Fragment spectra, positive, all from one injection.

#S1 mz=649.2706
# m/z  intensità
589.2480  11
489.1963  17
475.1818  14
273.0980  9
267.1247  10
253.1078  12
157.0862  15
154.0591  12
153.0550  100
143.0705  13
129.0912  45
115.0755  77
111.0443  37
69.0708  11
By mass alone: 157.0862 C8H13O3+, 153.0550 C8H9O3+, 143.0705 C7H11O3+, 129.0912 C7H13O2+, 115.0755 C6H11O2+, 111.0443 C6H7O2+. No confident formula. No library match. Observed at 5.1 min.

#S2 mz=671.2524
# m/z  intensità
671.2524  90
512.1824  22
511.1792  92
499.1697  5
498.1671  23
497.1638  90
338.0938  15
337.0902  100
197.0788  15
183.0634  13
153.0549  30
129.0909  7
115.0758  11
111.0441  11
By mass alone: 153.0549 C8H9O3+, 115.0758 C6H11O2+, 111.0441 C6H7O2+. No confident formula. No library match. Observed at 5.1 min.

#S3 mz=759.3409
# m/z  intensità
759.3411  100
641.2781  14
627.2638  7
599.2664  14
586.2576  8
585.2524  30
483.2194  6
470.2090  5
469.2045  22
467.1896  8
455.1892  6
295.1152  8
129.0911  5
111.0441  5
By mass alone: 129.0911 C7H13O2+, 111.0441 C6H7O2+. No confident formula. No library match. Observed at 5.1 min.

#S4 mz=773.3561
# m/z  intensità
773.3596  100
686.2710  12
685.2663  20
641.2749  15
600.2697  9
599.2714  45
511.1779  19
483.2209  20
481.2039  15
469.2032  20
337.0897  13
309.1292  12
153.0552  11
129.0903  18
By mass alone: 153.0552 C8H9O3+. No confident formula. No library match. Observed at 5.3 min.

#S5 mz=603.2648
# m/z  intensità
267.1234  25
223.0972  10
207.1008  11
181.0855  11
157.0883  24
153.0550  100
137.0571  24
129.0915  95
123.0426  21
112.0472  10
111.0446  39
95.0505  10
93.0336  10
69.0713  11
By mass alone: 153.0550 C8H9O3+, 129.0915 C7H13O2+, 111.0446 C6H7O2+, 93.0336 C6H5O+. No confident formula. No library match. Observed at 5.0 min.

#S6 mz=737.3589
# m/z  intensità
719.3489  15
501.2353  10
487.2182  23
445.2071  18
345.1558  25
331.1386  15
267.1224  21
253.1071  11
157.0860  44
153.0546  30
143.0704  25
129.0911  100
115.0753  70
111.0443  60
Mass differences fit H2O to 719.3489. Ranked ion formulas (unconfirmed): C34H57O17+ (88% of fragment height); C39H53N4O8S+ (94% of fragment height). Top candidate: [M+H]+ of C34H56O17. If C34H57O17+: fragment formulas: 719.3489 C34H55O16+, 501.2353 C24H37O11+, 487.2182 C23H35O11+, 445.2071 C21H33O10+, 345.1558 C16H25O8+, 331.1386 C15H23O8+, 267.1224 C14H19O5+, 253.1071 C13H17O5+, 157.0860 C8H13O3+, 153.0546 C8H9O3+, 143.0704 C7H11O3+, 129.0911 C7H13O2+, 115.0753 C6H11O2+, 111.0443 C6H7O2+. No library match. Observed at 5.1 min.

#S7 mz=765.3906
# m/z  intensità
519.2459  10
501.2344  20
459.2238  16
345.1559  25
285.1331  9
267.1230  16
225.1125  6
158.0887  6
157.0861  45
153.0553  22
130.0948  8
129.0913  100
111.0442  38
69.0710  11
Ion formula probably C36H61O17+. Observed at 5.4 min.
Assigned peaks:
69.0710 C5H9+
111.0442 C6H7O2+
129.0913 C7H13O2+
153.0553 C8H9O3+
157.0861 C8H13O3+
225.1125 C12H17O4+
267.1230 C14H19O5+
285.1331 C14H21O6+
345.1559 C16H25O8+
459.2238 C22H35O10+
501.2344 C24H37O11+
519.2459 C24H39O12+

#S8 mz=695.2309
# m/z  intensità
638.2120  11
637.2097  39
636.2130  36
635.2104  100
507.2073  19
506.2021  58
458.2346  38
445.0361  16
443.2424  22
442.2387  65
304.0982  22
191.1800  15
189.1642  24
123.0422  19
Mass differences fit C2H4O2 to 635.2104. No confident formula. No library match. Observed at 5.2 min.

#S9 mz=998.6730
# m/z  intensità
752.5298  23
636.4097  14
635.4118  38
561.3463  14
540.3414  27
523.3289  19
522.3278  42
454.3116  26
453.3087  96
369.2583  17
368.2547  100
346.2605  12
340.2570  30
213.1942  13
No confident formula. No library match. Observed at 5.9 min.

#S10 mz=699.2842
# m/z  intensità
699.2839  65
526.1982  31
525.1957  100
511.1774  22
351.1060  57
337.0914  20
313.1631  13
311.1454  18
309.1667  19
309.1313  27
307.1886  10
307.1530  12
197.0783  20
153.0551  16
Ion formula probably C31H48NaO16+. Observed at 5.5 min.
Assigned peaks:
153.0551 C8H9O3+
197.0783 C8H14NaO4+
307.1530 C15H24NaO5+
307.1886 C16H28NaO4+
309.1313 C14H22NaO6+
313.1631 C14H26NaO6+
351.1060 C15H20NaO8+
525.1957 C23H34NaO12+
699.2839 C31H48NaO16+ (precursor)

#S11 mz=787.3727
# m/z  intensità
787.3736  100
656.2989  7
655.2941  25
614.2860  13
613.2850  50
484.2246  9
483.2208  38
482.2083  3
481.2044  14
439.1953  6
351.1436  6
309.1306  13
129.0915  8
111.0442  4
By mass alone: 129.0915 C7H13O2+, 111.0442 C6H7O2+. No confident formula. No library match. Observed at 5.4 min.

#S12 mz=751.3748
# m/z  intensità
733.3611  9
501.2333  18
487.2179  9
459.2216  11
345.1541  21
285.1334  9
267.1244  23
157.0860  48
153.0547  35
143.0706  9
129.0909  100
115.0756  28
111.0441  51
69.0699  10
Ion formula probably C35H59O17+. Observed at 5.3 min.
Assigned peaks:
69.0699 C5H9+
111.0441 C6H7O2+
115.0756 C6H11O2+
129.0909 C7H13O2+
143.0706 C7H11O3+
153.0547 C8H9O3+
157.0860 C8H13O3+
267.1244 C14H19O5+
285.1334 C14H21O6+
345.1541 C16H25O8+
487.2179 C23H35O11+
501.2333 C24H37O11+

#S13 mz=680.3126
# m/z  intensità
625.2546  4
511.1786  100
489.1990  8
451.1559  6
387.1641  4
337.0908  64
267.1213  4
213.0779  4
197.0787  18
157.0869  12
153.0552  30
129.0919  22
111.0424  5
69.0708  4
By mass alone: 157.0869 C8H13O3+, 153.0552 C8H9O3+, 129.0919 C7H13O2+. No confident formula. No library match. Observed at 5.3 min.

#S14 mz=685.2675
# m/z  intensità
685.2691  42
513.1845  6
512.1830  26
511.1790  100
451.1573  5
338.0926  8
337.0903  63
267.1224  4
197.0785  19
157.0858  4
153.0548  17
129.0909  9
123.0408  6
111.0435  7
By mass alone: 153.0548 C8H9O3+, 129.0909 C7H13O2+. No confident formula. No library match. Observed at 5.3 min.

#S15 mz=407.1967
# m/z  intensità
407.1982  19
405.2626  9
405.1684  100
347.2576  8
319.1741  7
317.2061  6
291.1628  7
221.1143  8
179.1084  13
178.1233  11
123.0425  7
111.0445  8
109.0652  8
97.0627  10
By mass alone: 111.0445 C6H7O2+, 109.0652 C7H9O+. No confident formula. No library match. Observed at 5.2 min.

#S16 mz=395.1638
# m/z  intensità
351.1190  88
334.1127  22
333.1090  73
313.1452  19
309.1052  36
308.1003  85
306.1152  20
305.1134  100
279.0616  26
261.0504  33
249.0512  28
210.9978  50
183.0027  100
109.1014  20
Reads as calcium adduct ion (CaC13H31N4O5S+). Observed at 5.5 min.

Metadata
Organism or sample type: Coniochaeta discospora
Acquired on: impact HD
Preparation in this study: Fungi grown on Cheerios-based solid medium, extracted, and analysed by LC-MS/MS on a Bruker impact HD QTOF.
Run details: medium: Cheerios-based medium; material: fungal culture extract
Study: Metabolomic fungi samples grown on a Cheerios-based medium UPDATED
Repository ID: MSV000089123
